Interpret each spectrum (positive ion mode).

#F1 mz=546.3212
# MAIN PEAKS, over 15%
405.3604 [C26H47NO2+•]; 406.4896; 528.3547
# OTHER PEAKS, up to 15%
210.1504; 337.3406; 380.2595; 503.3627; 529.4719
A weak lead: PE 22:3, C27H48NO8P, [M+H]+. A better scan would help confirm this. Eluted at 87.8 min. CE 35.

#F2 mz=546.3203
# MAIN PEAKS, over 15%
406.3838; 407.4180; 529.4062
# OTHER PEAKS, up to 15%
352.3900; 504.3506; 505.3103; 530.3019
Best ion formula, uncertain: C27H49NO8P+. A better scan would help confirm this. Some main peaks are unassigned, so the spectrum may be mixed. Eluted at 87.9 min. CE 35.

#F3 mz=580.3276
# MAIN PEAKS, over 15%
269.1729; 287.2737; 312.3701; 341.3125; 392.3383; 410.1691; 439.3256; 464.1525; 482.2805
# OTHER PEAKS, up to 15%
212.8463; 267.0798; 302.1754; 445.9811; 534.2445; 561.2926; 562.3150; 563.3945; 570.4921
Ranked ion formulas (unconfirmed): C29H51NNaO7S+, score 0.27. Eluted at 87.8 min. CE 35.

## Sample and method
Listed for the study as a whole: Petroselinum crispum, blank sample
MS platform: LTQ-FT (Thermo Fisher Scientific)
Sample: cultivar: Paramount; treatment: cultivation shelf grown; tissue: shoot; organism: Petroselinum crispum
Data set: LC-MS analysis of parsley
